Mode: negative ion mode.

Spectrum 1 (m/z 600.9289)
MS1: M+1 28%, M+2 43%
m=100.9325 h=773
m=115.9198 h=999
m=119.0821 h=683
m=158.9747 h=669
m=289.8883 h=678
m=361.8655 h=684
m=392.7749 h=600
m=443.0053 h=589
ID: Reads as inorganic or metal-containing ion. RT = 6.4 min CE 30.

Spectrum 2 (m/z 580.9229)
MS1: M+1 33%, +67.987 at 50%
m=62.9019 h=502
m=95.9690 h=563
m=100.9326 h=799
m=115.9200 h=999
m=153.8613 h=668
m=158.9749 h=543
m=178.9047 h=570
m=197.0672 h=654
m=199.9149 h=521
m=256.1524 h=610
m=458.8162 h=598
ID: Reads as inorganic or metal-containing ion. RT = 6.4 min CE 30.

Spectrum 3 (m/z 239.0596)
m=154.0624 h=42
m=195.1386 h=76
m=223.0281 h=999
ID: Ranked ion formulas (unconfirmed): C8H15O6S- 0.19; C11H12ClN2O2- 0.14. RT = 6.3 min CE 30.

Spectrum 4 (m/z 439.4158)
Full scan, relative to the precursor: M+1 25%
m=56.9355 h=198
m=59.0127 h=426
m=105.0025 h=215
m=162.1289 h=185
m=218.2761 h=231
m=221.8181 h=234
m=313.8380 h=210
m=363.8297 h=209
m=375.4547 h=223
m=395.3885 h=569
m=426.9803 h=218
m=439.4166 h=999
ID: Ion formula probably C28H55O3-. RT = 6.3 min CE 30.

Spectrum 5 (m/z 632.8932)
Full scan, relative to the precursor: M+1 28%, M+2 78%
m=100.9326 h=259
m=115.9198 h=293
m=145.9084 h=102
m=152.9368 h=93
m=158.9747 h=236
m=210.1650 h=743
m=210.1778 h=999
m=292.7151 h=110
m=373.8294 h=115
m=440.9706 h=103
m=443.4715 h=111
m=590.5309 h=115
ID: Reads as inorganic or metal-containing ion. RT = 6.2 min CE 30.

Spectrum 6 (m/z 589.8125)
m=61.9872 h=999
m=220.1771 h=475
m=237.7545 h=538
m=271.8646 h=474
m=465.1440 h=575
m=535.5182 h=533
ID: Reads as inorganic or metal-containing ion. RT = 6.3 min CE 30.

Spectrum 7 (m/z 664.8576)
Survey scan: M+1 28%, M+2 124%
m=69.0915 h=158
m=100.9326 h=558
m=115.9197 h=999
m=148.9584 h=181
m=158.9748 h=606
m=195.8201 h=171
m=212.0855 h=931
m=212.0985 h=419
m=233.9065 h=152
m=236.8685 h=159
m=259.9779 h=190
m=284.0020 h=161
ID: Reads as inorganic or metal-containing ion. RT = 6.3 min CE 30.

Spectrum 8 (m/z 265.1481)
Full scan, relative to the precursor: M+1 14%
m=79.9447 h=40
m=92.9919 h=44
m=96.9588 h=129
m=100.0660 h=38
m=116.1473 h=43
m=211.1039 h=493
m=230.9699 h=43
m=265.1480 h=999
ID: Ion formula probably C12H25O4S-. This scan alone may not settle the call. RT = 6.4 min CE 30.

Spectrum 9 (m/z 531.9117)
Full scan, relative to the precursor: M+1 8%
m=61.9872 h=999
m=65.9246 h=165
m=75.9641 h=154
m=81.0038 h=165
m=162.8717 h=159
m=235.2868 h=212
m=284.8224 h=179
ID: Reads as inorganic or metal-containing ion. RT = 6.3 min CE 30.

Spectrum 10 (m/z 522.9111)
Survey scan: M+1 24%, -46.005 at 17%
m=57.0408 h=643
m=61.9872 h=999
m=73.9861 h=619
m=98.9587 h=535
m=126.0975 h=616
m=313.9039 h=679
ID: Reads as inorganic or metal-containing ion. RT = 6.2 min CE 30.

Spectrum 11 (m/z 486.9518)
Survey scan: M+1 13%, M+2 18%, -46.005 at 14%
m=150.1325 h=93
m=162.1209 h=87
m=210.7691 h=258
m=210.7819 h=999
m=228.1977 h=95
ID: Reads as inorganic or metal-containing ion. RT = 6.4 min CE 30.

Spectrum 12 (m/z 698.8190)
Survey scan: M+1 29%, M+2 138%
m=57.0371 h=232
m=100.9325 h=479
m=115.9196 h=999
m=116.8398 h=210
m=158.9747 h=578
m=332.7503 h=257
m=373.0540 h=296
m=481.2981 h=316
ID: Reads as inorganic or metal-containing ion. RT = 6.3 min CE 30.

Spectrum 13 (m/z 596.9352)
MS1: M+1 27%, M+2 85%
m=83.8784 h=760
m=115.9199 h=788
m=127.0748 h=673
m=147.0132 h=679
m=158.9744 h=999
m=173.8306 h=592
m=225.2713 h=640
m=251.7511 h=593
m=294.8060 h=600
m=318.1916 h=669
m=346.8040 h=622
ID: Reads as inorganic or metal-containing ion. RT = 6.3 min CE 30.

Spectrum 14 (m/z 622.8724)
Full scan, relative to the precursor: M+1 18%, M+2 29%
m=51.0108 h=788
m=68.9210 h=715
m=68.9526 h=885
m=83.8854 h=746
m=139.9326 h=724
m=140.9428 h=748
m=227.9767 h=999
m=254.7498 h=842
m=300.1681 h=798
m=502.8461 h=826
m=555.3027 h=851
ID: Reads as inorganic or metal-containing ion. RT = 6.3 min CE 30.

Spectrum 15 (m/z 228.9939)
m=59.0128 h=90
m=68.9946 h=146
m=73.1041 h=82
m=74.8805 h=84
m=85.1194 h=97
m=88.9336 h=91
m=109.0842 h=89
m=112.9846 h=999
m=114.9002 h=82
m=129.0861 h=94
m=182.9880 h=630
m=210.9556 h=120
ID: Mass differences fit CH2O2 to 182.9880. Ion formula C4H3F6O4-; adduct and structure open. Likely class: Organooxygen compounds. This scan alone may not settle the call. RT = 6.3 min CE 30.

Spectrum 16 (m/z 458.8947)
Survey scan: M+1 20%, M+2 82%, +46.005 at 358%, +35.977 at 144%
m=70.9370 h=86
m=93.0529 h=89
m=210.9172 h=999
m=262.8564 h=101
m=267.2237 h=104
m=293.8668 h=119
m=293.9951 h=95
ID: Reads as inorganic or metal-containing ion. RT = 6.3 min CE 30.

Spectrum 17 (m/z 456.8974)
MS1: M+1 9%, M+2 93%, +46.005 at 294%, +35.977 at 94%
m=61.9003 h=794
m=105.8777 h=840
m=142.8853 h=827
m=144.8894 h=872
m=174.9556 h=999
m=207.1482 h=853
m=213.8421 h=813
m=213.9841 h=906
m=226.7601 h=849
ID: Reads as inorganic or metal-containing ion. RT = 6.3 min CE 30.

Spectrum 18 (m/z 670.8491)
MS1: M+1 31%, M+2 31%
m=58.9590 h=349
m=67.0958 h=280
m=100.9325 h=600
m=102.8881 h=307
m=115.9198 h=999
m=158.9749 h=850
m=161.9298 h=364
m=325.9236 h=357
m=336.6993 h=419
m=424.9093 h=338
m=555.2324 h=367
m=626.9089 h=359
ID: Reads as inorganic or metal-containing ion. RT = 6.3 min CE 30.

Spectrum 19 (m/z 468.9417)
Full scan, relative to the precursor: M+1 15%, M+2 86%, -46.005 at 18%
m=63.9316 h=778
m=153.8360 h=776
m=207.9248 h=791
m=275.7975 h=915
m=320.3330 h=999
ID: Reads as inorganic or metal-containing ion. RT = 6.3 min CE 30.

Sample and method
MS platform: Thermo Q Exactive HF-X Orbitrap
Preparation in this study: Plasma fractionated by FPLC (Superose 6); lipids extracted with MTBE/methanol/water with SPLASH internal standard; reversed-phase C30 LC-MS, Q Exactive HF-X, polarity switching, 200-1400 m/z.
Method: reversed phase C30, polarity switching
Run type: pooled QC
Run details: material: Blood (plasma); sample source: Plasma VLDL Fraction; sec fraction: QC Pool
Dataset: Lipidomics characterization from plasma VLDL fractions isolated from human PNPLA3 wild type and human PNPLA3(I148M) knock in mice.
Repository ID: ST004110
